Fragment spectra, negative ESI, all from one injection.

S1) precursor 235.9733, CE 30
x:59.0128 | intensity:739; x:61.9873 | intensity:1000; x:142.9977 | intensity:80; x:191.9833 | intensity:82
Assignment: Reads as salt cluster ion (C4H8NO6PK-). The spectrum may be mixed. Retention time: 7.5 min.

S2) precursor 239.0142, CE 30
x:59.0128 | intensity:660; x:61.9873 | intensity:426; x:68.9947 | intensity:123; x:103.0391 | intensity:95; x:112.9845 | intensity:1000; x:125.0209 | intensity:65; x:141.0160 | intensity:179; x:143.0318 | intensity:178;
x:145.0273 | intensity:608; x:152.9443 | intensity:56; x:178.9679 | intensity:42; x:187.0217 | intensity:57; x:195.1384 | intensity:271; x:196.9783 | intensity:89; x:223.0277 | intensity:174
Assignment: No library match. Formula: undetermined. Retention time: 7.6 min.

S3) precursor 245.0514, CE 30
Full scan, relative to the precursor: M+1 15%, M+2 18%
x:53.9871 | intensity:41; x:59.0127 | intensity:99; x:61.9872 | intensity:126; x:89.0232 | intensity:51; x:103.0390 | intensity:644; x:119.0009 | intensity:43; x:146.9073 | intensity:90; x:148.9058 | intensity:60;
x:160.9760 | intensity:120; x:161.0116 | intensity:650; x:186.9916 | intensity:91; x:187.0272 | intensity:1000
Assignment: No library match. Formula: undetermined. Retention time: 7.6 min.

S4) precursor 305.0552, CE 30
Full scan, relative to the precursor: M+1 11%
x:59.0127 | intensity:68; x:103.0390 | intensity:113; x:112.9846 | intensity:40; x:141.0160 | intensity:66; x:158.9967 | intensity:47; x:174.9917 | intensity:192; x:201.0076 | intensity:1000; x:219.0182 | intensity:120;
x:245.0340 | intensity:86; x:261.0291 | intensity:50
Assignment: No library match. Formula: undetermined. Retention time: 7.7 min.

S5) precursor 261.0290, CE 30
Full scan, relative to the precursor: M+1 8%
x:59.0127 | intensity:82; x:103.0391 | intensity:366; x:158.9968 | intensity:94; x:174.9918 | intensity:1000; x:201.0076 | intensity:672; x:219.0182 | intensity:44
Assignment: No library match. Formula: undetermined. Losses from the precursor: C2H4O2 to 201.0076. Retention time: 7.7 min.

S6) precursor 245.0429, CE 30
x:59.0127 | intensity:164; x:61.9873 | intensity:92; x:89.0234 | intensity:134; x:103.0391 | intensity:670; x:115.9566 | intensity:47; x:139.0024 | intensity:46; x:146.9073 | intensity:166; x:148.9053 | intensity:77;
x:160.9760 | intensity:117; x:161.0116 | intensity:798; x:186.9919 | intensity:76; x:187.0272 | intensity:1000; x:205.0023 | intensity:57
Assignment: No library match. Formula: undetermined. The spectrum may be mixed. Retention time: 7.7 min.

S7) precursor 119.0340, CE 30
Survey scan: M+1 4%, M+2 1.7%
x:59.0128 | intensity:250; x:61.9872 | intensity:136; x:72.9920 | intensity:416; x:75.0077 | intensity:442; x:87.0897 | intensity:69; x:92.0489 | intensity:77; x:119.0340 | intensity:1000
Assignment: Possibly a dimer of the ion at 59.0128. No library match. Formula: undetermined. Losses from the precursor: C2H6O to 72.9920, C2H4O2 to 59.0128. Retention time: 7.8 min.

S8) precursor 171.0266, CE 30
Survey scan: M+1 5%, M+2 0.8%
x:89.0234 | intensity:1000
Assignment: Tentatively 3-hydroxybutyric acid, CC(O)CC(=O)O (C4H8O3, [M-H+HCOONa]-). Another ion of the same compound would help confirm this. Retention time: 7.8 min.
Fragment ions: 89.0234 C3H5O3- (loss of C2H3NaO2)

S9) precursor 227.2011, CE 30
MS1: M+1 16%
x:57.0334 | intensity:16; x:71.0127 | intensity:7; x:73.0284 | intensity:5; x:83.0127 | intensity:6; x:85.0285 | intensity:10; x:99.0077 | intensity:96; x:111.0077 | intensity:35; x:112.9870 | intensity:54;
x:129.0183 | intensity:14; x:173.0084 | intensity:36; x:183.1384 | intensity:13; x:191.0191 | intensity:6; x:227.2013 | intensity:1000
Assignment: C14H27O2-; most likely C14H28O2 as [M-H]-. No structure assigned. Retention time: 7.8 min.

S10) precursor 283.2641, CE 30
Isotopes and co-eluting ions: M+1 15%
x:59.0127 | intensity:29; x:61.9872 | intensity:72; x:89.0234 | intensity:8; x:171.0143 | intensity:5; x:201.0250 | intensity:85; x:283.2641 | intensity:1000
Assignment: The ion is C18H35O2-. Retention time: 7.9 min.

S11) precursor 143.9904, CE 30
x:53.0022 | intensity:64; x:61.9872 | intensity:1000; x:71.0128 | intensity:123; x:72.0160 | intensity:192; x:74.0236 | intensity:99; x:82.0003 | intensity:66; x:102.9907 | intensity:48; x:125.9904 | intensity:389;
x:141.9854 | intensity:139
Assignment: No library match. Formula: undetermined. Retention time: 7.9 min.

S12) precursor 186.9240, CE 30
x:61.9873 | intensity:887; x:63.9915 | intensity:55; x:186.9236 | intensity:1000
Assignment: Likely inorganic or metal-containing ion. A better scan would help confirm this. Retention time: 8.0 min.

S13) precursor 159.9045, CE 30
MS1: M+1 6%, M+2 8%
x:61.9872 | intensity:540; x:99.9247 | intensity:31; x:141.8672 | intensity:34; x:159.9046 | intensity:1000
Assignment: Likely inorganic or metal-containing ion. Retention time: 8.0 min.

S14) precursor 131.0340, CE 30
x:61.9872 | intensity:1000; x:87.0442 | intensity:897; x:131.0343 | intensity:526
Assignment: The ion is C5H7O4-. A better scan would help confirm this. The spectrum may be mixed. Retention time: 8.0 min.

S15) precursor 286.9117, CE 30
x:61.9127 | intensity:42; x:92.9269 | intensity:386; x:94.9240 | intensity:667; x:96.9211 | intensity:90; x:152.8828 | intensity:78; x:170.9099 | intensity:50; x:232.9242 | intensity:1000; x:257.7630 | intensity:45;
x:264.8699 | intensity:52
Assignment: Likely inorganic or metal-containing ion. Retention time: 8.1 min.

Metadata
Organism or sample type: Mus musculus
MS platform: Thermo Q Exactive HF-X Orbitrap
Material: Liver
Extract: acetonitrile/methanol/water 4/4/2
Treatment: fasting 18 h
Method: HILIC negative mode
Genotype: hepatic Pptc7 knockout
Project: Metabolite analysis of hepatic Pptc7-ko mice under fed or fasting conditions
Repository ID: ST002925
